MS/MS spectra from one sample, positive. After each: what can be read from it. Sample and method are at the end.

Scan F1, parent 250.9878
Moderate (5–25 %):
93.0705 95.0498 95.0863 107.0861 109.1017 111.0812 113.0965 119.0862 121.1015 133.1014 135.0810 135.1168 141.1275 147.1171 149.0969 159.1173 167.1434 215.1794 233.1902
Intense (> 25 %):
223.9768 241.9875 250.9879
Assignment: Neutral losses: HCN to 223.9768. By mass alone: 95.0498 C6H7O+. The spectrum may be mixed. Observed at 18.7 min. Energy setting: 25.

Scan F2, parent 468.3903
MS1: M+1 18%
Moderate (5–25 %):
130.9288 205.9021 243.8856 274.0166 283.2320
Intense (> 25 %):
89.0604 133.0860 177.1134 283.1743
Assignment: Likely formula C24H50O7 ([M+NH4]+, ion C24H54NO7+). This scan alone may not settle the call. Observed at 18.3 min. Energy setting: 25.
Structure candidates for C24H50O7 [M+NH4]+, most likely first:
- 26% Hexaethylene glycol monododecyl ether, CCCCCCCCCCCCOCCOCCOCCOCCOCCOCCO
- 74% something else

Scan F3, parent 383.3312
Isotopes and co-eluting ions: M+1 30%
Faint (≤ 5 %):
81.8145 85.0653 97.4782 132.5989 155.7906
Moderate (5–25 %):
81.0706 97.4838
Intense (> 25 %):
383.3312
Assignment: Ion formula C27H43O+; adduct and structure open. This scan alone may not settle the call. Observed at 18.3 min. Energy setting: 25.

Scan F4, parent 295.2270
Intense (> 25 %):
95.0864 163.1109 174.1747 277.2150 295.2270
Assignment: Ion formula probably C18H31O3+. The spectrum may be mixed. Observed at 18.3 min. Energy setting: 25.

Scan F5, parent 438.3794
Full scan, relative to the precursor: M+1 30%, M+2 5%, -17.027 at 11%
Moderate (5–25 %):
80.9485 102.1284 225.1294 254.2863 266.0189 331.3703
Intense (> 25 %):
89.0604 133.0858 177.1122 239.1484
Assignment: Ion formula probably C23H52NO6+. This scan alone may not settle the call. Observed at 18.5 min. Energy setting: 25.

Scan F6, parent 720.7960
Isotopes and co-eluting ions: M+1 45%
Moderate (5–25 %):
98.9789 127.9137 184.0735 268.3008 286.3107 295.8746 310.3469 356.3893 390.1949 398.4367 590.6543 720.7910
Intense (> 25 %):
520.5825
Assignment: Ranked ion formulas (unconfirmed): C49H102NO+ (score 0.90, explains 46%). Assuming C49H102NO+: main product ions: 520.5825 C36H74N+, 398.4367 C26H56NO+, 356.3893 C23H50NO+, 268.3008 C18H38N+. Observed at 18.3 min. Energy setting: 25.

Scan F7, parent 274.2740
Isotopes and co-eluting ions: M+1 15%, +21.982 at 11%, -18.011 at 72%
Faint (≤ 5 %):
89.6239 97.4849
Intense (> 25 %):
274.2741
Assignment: Ion formula probably C16H36NO2+. This scan alone may not settle the call. Observed at 18.4 min. Energy setting: 25.

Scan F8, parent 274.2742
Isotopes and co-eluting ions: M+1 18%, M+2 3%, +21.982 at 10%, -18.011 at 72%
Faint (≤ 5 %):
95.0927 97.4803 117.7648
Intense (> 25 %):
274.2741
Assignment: Ion formula probably C16H36NO2+. This scan alone may not settle the call. Observed at 18.3 min. Energy setting: 25.

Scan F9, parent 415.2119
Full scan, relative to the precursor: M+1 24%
Faint (≤ 5 %):
93.4999 95.2098 97.4825 212.1595 278.7364
Intense (> 25 %):
119.0859 [C9H11+]
Assignment: Ion formula probably C24H31O6+. Observed at 18.2 min. Energy setting: 25.
Structure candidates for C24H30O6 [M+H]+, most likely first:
- 28% Dimethyldibenzylidene sorbitol, Cc1ccc(C2OC3COC(c4ccc(C)c(C)c4)OC3C(C(O)CO)O2)cc1C
- 4% CCc1ccc(C2OC3COC(c4ccc(CC)cc4)OC3C(C(O)CO)O2)cc1
- 68% something else

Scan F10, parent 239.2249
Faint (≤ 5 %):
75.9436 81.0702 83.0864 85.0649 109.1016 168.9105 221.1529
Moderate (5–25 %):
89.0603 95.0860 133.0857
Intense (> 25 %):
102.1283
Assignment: By mass alone: 102.1283 C6H16N+. The spectrum may be mixed. Observed at 18.4 min. Energy setting: 25.

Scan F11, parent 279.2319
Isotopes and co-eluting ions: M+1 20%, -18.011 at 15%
Moderate (5–25 %):
80.9487 83.0864 [C6H11+] 90.9771 93.0707 [C7H9+] 103.9469 107.0862 [C8H11+] 109.1020 [C8H13+] 121.1013 [C9H13+] 123.1170 [C9H15+] 135.1168 [C10H15+] 141.1273 [C9H17O+] 147.1174 [C11H15+] 149.0970 [C10H13O+] 243.2112 [C18H27+ loss of 2 H2O] 261.2211
Intense (> 25 %):
81.0707 [C6H9+] 95.0860 [C7H11+] 149.0236 279.2317 [C18H31O2+ precursor]
Assignment: Ion formula C18H31O2+; adduct and structure open. Observed at 18.6 min. Energy setting: 25.

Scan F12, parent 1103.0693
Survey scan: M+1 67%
Moderate (5–25 %):
83.0863 [C6H11+] 85.1019 [C6H13+] 95.0860 [C7H11+] 109.1019 [C8H13+] 111.1167 [C8H15+]
Intense (> 25 %):
81.0707 [C6H9+] 97.1016 [C7H13+] 689.6442 691.6617 [C45H87O4+] 717.6697 803.7756 829.8018
Assignment: Ion formula probably C71H140NO6+. This scan alone may not settle the call. Observed at 18.3 min. Energy setting: 25.

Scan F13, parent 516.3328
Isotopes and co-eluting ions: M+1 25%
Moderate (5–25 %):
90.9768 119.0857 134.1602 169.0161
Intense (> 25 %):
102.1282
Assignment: Ranked ion formulas (unconfirmed): C30H46NO6+ (score 0.57, explains 70%). Assuming C30H46NO6+: main product ions: 119.0857 C9H11+, 102.1282 C6H16N+. Observed at 18.5 min. Energy setting: 25.

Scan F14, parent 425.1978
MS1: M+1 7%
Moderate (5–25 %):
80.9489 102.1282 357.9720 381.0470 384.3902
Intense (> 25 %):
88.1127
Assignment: By mass alone: 102.1282 C6H16N+, 88.1127 C5H14N+. Ranked ion formulas (unconfirmed): C26H25N4O2+ (score 0.09, explains 47%). Observed at 18.7 min. Energy setting: 25.

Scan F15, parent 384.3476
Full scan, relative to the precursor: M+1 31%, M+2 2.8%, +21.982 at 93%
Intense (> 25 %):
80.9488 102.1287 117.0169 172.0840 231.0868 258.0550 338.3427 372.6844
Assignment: Ion formula probably C23H46NO3+. Observed at 18.3 min. Energy setting: 25.

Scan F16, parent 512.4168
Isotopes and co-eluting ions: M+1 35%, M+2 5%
Moderate (5–25 %):
84.0549 109.9175 191.1375 279.9575 295.7751
Intense (> 25 %):
89.0604 [C4H9O2+] 133.0863 [C6H13O3+] 177.1121 [C8H17O4+] 283.2621 327.2004
Assignment: Likely formula C26H54O8 ([M+NH4]+, ion C26H58NO8+). This scan alone may not settle the call. Observed at 18.6 min. Energy setting: 25.
Structure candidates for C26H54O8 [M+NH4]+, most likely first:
- 34% Dodecylheptaglycol, CCCCCCCCCCCCOCCOCCOCCOCCOCCOCCOCCO
- 9% CCCCCCOCCOCCOCCOCCOCCOCCOCCOCCCCCC
- 7% CCCCCCCOCCOCCOCCOCCOCCOCCOCCOCCCCC
- 50% something else

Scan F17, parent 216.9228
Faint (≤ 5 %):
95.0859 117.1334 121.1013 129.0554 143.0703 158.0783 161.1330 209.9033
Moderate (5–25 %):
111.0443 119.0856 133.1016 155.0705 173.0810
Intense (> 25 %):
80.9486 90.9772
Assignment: Reads as salt cluster ion (C2H2O4ClNa4+). Observed at 18.4 min. Energy setting: 25.

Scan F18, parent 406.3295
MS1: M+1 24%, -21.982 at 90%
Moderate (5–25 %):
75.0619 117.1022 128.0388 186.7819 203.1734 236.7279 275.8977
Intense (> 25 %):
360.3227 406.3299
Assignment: Ion formula probably C23H45NNaO3+. This scan alone may not settle the call. Observed at 18.6 min. Energy setting: 25.

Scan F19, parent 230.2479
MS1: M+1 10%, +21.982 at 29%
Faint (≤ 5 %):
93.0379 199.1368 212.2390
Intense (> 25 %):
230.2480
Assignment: Ion formula probably C14H32NO+. Observed at 18.5 min. Energy setting: 25.

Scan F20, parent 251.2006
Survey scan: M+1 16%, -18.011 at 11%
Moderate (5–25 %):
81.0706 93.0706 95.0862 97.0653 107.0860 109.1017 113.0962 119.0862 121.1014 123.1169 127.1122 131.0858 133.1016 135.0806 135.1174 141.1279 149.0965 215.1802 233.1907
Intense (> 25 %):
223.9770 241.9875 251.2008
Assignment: Ion formula C16H27O2+; adduct and structure open. Observed at 18.3 min. Energy setting: 25.

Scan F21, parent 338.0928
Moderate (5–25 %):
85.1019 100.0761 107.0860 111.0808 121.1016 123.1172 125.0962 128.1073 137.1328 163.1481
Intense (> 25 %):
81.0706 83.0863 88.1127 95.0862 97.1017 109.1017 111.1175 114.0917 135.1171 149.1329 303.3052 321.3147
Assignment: By mass alone: 137.1328 C10H17+, 135.1171 C10H15+, 128.1073 C7H14NO+, 123.1172 C9H15+, 121.1016 C9H13+, 114.0917 C6H12NO+, 111.1175 C8H15+, 111.0808 C7H11O+, 109.1017 C8H13+, 107.0860 C8H11+, 100.0761 C5H10NO+, 97.1017 C7H13+, 95.0862 C7H11+, 88.1127 C5H14N+, 85.1019 C6H13+, 83.0863 C6H11+, 81.0706 C6H9+. The spectrum may be mixed. Observed at 18.5 min. Energy setting: 25.

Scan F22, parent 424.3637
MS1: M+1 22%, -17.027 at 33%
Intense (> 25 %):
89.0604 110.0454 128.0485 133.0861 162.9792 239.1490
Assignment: Ion formula C22H50NO6+; adduct and structure open. Observed at 18.7 min. Energy setting: 25.

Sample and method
Source: Homo sapiens
MS platform: Thermo Q Exactive Orbitrap
Method: positive ion mode
Genotype: STBD1 knockdown (shSTBD1)
Strain: RCC4
Extract: methanol-chloroform lipid extraction
Medium: DMEM with 10% fetal bovine serum
Material: renal cancer cells
Data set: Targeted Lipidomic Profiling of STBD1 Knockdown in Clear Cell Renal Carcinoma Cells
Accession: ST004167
